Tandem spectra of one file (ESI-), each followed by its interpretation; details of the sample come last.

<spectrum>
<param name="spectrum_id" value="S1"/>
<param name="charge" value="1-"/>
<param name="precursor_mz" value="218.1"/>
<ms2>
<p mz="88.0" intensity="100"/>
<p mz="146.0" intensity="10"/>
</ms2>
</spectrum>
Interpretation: Ion formula probably C9H16NO5-. This scan alone may not settle the call. tR 26.4 min. CE 35.

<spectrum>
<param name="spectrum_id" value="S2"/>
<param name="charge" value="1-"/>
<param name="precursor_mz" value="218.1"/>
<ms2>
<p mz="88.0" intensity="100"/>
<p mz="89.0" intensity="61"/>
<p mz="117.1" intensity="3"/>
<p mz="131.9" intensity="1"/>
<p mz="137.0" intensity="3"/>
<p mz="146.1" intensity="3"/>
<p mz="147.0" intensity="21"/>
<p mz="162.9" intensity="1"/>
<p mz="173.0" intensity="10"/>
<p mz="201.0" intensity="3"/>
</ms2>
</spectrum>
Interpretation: Ion formula probably C9H16NO5-. This scan alone may not settle the call. tR 26.5 min. CE 35.

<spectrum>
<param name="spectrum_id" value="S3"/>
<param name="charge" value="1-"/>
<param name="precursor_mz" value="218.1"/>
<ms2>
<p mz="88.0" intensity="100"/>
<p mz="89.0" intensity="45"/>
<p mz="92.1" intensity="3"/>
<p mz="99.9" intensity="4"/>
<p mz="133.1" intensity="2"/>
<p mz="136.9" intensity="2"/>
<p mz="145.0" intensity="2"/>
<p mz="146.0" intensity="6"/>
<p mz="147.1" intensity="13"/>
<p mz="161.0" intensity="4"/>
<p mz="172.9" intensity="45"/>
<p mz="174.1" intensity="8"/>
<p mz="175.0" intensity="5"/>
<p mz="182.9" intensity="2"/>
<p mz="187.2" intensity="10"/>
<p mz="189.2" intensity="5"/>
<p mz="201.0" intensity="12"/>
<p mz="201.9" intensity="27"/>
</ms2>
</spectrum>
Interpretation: Ion formula probably C9H16NO5-. This scan alone may not settle the call. tR 26.8 min. CE 35.

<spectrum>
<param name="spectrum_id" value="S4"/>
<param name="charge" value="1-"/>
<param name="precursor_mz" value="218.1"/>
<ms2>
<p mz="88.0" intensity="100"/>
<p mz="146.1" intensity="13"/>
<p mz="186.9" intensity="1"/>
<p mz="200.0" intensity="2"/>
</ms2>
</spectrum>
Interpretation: Ion formula probably C9H16NO5-. This scan alone may not settle the call. tR 26.9 min. CE 35.

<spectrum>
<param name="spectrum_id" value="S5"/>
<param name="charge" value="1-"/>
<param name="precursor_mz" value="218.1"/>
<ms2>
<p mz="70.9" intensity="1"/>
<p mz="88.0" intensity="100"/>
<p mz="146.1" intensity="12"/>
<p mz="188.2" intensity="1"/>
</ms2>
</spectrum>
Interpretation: Ion formula probably C9H16NO5-. This scan alone may not settle the call. tR 26.9 min. CE 35.

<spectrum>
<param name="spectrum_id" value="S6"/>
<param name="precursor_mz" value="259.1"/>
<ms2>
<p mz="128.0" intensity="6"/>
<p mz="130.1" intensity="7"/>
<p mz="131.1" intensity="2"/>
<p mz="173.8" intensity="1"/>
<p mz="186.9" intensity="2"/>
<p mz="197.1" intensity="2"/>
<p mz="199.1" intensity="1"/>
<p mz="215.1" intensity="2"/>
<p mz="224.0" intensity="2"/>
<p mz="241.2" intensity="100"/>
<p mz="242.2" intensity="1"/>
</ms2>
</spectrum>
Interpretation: Ion formula probably C11H19N2O5-. This scan alone may not settle the call. tR 28.4 min. CE 35.

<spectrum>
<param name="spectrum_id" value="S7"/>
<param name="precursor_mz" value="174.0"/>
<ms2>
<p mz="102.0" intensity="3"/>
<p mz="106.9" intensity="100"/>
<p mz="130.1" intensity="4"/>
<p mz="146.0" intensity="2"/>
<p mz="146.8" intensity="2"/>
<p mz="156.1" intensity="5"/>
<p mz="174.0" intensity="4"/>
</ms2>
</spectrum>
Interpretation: Likely inorganic or metal-containing ion. Confidence 0.65. tR 28.4 min. CE 35.

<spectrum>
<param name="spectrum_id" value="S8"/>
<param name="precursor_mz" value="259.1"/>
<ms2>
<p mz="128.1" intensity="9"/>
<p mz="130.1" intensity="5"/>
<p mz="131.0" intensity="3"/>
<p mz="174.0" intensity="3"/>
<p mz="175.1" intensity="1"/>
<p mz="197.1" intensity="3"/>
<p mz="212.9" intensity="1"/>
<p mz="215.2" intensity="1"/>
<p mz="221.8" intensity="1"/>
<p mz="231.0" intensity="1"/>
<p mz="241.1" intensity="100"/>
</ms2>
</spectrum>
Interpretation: Ion formula probably C11H19N2O5-. This scan alone may not settle the call. tR 28.4 min. CE 35.

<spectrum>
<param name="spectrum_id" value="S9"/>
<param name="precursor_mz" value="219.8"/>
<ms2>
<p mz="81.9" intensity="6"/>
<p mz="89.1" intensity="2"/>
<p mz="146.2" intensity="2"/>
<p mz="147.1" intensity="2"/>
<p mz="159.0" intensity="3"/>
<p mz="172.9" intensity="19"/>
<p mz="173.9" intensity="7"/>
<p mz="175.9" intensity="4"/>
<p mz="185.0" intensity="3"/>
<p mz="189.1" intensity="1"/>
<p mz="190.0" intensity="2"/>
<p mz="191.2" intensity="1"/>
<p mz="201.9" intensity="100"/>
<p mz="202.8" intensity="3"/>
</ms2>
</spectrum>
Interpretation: Likely inorganic or metal-containing ion. Confidence 0.65. tR 28.9 min. CE 35.

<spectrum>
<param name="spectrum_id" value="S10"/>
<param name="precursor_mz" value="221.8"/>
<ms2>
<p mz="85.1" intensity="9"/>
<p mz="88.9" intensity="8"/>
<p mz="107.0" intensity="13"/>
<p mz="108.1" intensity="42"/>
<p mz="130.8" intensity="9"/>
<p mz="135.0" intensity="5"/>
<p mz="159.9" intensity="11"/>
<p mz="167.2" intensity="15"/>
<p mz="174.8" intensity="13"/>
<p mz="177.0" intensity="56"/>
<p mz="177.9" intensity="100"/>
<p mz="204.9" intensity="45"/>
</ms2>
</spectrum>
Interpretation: Likely inorganic or metal-containing ion. Confidence 0.65. tR 29.2 min. CE 35.

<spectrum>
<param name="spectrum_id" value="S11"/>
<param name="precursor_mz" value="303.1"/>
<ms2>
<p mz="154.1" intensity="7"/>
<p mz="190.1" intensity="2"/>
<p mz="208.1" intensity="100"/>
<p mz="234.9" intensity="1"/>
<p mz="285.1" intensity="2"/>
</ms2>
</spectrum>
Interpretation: Ion formula probably C14H15N4O4-. tR 29.3 min. CE 35.

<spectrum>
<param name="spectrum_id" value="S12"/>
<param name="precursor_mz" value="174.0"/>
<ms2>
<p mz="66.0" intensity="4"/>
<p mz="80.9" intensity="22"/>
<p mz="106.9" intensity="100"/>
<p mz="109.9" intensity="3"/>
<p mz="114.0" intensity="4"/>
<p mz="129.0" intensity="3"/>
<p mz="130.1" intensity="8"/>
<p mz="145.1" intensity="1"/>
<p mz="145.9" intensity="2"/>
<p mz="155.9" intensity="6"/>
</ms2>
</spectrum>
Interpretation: Likely inorganic or metal-containing ion. Confidence 0.65. tR 29.6 min. CE 35.

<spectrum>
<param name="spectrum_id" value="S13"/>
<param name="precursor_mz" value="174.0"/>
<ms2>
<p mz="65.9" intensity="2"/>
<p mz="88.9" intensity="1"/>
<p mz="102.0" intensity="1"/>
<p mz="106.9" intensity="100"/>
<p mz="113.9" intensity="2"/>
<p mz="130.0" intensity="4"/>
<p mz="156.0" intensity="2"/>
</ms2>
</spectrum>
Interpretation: Likely inorganic or metal-containing ion. Confidence 0.65. tR 29.7 min. CE 35.

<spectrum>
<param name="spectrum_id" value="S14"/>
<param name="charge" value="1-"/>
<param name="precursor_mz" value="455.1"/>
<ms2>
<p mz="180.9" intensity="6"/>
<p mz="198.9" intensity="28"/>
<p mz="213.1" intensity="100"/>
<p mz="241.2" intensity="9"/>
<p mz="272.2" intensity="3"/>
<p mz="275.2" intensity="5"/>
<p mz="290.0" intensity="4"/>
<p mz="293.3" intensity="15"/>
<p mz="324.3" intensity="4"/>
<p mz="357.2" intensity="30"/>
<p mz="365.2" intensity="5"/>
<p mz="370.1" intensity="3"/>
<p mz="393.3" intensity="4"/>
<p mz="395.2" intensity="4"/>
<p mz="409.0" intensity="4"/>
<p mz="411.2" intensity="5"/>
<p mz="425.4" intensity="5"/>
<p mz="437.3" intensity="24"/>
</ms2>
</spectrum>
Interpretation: Tentatively flavin mononucleotide, Cc1cc2nc3c(O)nc(=O)nc-3n(CC(O)C(O)C(O)COP(=O)(O)O)c2cc1C (C17H21N4O9P, [M-H]-). This scan alone may not settle the call. Confidence 0.56. tR 35.3 min. CE 35.
Chance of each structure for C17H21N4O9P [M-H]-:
0.56 flavin mononucleotide, Cc1cc2nc3c(O)nc(=O)nc-3n(CC(O)C(O)C(O)COP(=O)(O)O)c2cc1C
0.15 Cc1cc2nc3c(=O)[nH]c(=O)nc-3n(CC(O)C(OP(=O)(O)O)C(O)CO)c2cc1C
0.09 Cc1cc2nc3c(=O)[nH]c(=O)nc-3n(CC(O)C(O)C(CO)OP(=O)(O)O)c2cc1C
0.05 Cc1ccc2c(nc3c(=O)[nH]c(=O)nc-3n2CC(O)C(O)C(O)COP(=O)(O)O)c1C
0.15 other

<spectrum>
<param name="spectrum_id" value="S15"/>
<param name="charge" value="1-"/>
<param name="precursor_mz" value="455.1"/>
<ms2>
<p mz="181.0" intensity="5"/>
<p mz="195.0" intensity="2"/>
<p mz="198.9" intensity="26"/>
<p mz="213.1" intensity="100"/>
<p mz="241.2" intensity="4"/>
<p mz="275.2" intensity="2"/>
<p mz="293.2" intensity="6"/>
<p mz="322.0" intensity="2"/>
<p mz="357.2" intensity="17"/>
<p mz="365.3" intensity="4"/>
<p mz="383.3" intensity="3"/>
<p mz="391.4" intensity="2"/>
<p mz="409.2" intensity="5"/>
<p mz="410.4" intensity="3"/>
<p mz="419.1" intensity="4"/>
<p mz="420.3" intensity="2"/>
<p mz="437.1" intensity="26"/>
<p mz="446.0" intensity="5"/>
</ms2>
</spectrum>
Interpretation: Tentatively flavin mononucleotide, Cc1cc2nc3c(O)nc(=O)nc-3n(CC(O)C(O)C(O)COP(=O)(O)O)c2cc1C (C17H21N4O9P, [M-H]-). This scan alone may not settle the call. Confidence 0.56. tR 35.3 min. CE 35.
Chance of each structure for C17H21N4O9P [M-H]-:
0.56 flavin mononucleotide, Cc1cc2nc3c(O)nc(=O)nc-3n(CC(O)C(O)C(O)COP(=O)(O)O)c2cc1C
0.15 Cc1cc2nc3c(=O)[nH]c(=O)nc-3n(CC(O)C(OP(=O)(O)O)C(O)CO)c2cc1C
0.09 Cc1cc2nc3c(=O)[nH]c(=O)nc-3n(CC(O)C(O)C(CO)OP(=O)(O)O)c2cc1C
0.05 Cc1ccc2c(nc3c(=O)[nH]c(=O)nc-3n2CC(O)C(O)C(O)COP(=O)(O)O)c1C
0.15 other

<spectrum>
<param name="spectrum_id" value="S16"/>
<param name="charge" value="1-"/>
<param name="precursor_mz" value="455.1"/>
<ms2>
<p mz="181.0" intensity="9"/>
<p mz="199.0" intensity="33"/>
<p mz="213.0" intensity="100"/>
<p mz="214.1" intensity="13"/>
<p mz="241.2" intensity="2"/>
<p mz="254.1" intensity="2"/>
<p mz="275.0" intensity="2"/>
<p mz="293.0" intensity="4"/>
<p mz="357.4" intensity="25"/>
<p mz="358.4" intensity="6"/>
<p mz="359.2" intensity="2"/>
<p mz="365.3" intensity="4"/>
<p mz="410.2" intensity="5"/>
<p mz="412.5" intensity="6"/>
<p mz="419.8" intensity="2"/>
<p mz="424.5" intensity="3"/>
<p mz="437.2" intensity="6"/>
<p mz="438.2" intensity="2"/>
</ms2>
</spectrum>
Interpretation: Tentatively flavin mononucleotide, Cc1cc2nc3c(O)nc(=O)nc-3n(CC(O)C(O)C(O)COP(=O)(O)O)c2cc1C (C17H21N4O9P, [M-H]-). This scan alone may not settle the call. Confidence 0.56. tR 35.4 min. CE 35.
Chance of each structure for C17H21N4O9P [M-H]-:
0.56 flavin mononucleotide, Cc1cc2nc3c(O)nc(=O)nc-3n(CC(O)C(O)C(O)COP(=O)(O)O)c2cc1C
0.15 Cc1cc2nc3c(=O)[nH]c(=O)nc-3n(CC(O)C(OP(=O)(O)O)C(O)CO)c2cc1C
0.09 Cc1cc2nc3c(=O)[nH]c(=O)nc-3n(CC(O)C(O)C(CO)OP(=O)(O)O)c2cc1C
0.05 Cc1ccc2c(nc3c(=O)[nH]c(=O)nc-3n2CC(O)C(O)C(O)COP(=O)(O)O)c1C
0.15 other

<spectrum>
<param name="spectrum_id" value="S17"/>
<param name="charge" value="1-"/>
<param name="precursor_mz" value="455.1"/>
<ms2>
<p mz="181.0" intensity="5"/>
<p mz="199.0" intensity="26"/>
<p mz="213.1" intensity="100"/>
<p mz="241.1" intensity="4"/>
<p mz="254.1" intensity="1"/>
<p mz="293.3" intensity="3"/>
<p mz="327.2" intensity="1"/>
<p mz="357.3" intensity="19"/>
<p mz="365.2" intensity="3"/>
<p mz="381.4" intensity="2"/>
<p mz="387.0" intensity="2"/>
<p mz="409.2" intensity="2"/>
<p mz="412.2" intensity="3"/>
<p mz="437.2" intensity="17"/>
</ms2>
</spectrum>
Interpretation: Tentatively flavin mononucleotide, Cc1cc2nc3c(O)nc(=O)nc-3n(CC(O)C(O)C(O)COP(=O)(O)O)c2cc1C (C17H21N4O9P, [M-H]-). This scan alone may not settle the call. Confidence 0.56. tR 35.4 min. CE 35.
Chance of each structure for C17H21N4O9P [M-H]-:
0.56 flavin mononucleotide, Cc1cc2nc3c(O)nc(=O)nc-3n(CC(O)C(O)C(O)COP(=O)(O)O)c2cc1C
0.15 Cc1cc2nc3c(=O)[nH]c(=O)nc-3n(CC(O)C(OP(=O)(O)O)C(O)CO)c2cc1C
0.09 Cc1cc2nc3c(=O)[nH]c(=O)nc-3n(CC(O)C(O)C(CO)OP(=O)(O)O)c2cc1C
0.05 Cc1ccc2c(nc3c(=O)[nH]c(=O)nc-3n2CC(O)C(O)C(O)COP(=O)(O)O)c1C
0.15 other

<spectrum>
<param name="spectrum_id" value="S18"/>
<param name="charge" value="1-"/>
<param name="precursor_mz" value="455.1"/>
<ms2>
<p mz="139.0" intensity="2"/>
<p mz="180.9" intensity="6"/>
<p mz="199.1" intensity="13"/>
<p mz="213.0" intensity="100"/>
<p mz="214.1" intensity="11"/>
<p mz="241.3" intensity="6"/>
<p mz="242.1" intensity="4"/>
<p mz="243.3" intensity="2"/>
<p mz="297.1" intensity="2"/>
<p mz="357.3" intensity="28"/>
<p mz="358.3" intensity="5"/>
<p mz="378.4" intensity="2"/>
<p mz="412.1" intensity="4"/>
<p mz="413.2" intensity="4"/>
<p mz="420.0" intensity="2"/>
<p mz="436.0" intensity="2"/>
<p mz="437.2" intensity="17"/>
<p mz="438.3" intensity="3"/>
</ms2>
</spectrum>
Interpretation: Tentatively flavin mononucleotide, Cc1cc2nc3c(O)nc(=O)nc-3n(CC(O)C(O)C(O)COP(=O)(O)O)c2cc1C (C17H21N4O9P, [M-H]-). This scan alone may not settle the call. Confidence 0.56. tR 35.4 min. CE 35.
Chance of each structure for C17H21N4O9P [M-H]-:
0.56 flavin mononucleotide, Cc1cc2nc3c(O)nc(=O)nc-3n(CC(O)C(O)C(O)COP(=O)(O)O)c2cc1C
0.15 Cc1cc2nc3c(=O)[nH]c(=O)nc-3n(CC(O)C(OP(=O)(O)O)C(O)CO)c2cc1C
0.09 Cc1cc2nc3c(=O)[nH]c(=O)nc-3n(CC(O)C(O)C(CO)OP(=O)(O)O)c2cc1C
0.05 Cc1ccc2c(nc3c(=O)[nH]c(=O)nc-3n2CC(O)C(O)C(O)COP(=O)(O)O)c1C
0.15 other

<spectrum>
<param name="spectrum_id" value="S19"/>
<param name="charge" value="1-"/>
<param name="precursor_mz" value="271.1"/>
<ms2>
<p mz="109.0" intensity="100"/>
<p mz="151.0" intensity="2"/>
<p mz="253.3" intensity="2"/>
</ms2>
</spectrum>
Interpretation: Ion formula probably C12H15O7-. tR 35.5 min. CE 35.

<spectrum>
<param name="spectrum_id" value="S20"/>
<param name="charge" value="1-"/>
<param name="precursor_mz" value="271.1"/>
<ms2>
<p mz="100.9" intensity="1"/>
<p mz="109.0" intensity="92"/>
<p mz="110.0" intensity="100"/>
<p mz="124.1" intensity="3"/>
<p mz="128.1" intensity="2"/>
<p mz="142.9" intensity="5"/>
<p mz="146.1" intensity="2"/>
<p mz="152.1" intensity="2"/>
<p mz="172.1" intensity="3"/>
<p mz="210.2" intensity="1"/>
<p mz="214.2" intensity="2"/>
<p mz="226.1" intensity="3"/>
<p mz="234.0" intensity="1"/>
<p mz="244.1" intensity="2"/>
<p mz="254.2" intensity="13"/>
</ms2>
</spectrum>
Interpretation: Ion formula probably C12H15O7-. tR 35.6 min. CE 35.

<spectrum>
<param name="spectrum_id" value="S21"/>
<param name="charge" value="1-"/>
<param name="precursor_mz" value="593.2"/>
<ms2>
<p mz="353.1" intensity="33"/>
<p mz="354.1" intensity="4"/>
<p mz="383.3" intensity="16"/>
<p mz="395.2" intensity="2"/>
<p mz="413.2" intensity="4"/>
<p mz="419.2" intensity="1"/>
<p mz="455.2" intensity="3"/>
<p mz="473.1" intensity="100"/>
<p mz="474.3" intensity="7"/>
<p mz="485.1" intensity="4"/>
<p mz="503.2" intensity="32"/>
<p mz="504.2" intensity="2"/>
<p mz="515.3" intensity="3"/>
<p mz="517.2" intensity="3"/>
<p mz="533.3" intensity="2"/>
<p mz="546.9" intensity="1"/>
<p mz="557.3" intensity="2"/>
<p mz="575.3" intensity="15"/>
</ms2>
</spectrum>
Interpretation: Ion formula probably C27H29O15-. Confidence 0.53. tR 36.7 min. CE 35.

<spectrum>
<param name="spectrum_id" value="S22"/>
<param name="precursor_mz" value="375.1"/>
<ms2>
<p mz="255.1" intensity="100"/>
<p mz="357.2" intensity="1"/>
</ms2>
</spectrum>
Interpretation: Tentatively Riboflavin, Cc1cc2nc3c(=O)[nH]c(=O)nc-3n(CC(O)C(O)C(O)CO)c2cc1C (C17H20N4O6, [M-H]-). Likely class: Pteridines and derivatives. Confidence 0.61. tR 38.1 min. CE 35.
Chance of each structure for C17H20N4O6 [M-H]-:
0.61 Riboflavin, Cc1cc2nc3c(=O)[nH]c(=O)nc-3n(CC(O)C(O)C(O)CO)c2cc1C
0.39 other

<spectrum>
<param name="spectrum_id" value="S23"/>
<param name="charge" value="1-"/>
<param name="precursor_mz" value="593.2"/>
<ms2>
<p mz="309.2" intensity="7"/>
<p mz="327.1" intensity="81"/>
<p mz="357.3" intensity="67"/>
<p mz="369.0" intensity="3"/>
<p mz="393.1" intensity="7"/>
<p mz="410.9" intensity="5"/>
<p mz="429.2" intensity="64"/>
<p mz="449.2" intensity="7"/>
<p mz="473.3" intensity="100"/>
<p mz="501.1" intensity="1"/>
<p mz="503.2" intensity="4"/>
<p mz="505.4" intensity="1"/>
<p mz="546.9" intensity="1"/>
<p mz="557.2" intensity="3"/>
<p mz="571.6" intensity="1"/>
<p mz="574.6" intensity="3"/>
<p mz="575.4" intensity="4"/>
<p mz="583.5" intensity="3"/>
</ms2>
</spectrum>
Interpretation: Ion formula probably C27H29O15-. tR 39.3 min. CE 35.

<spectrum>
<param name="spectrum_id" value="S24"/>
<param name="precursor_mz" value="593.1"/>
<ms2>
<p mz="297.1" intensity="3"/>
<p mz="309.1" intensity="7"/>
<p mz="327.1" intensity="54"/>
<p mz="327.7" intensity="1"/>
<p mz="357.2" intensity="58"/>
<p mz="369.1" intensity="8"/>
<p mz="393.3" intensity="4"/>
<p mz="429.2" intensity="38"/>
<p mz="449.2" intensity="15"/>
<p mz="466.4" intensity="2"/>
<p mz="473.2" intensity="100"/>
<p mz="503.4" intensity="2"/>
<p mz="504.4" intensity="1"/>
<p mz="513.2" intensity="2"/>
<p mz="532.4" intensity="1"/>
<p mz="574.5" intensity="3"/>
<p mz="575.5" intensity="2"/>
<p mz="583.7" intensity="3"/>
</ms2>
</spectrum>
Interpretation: Composition C27H29O15-; not identified further. This scan alone may not settle the call. tR 39.4 min. CE 35.

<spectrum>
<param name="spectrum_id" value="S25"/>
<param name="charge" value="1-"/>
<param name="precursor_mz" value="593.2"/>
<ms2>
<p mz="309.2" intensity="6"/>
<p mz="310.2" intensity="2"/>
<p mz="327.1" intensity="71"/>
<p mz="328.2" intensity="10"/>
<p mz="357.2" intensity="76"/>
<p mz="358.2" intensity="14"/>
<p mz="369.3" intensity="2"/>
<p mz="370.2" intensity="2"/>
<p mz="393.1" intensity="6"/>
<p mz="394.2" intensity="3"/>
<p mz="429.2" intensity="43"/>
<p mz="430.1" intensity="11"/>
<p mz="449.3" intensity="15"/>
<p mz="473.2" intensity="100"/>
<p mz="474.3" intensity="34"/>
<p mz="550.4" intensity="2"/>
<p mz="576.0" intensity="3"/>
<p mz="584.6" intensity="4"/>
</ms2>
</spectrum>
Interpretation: Composition C27H29O15-; not identified further. This scan alone may not settle the call. tR 39.4 min. CE 35.

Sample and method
Listed for the study as a whole: food metagenome, blank sample
MS platform: LTQ-FT (Thermo Fisher Scientific)
Sample: organism: food metagenome; food: Pork sausage Vienna
Data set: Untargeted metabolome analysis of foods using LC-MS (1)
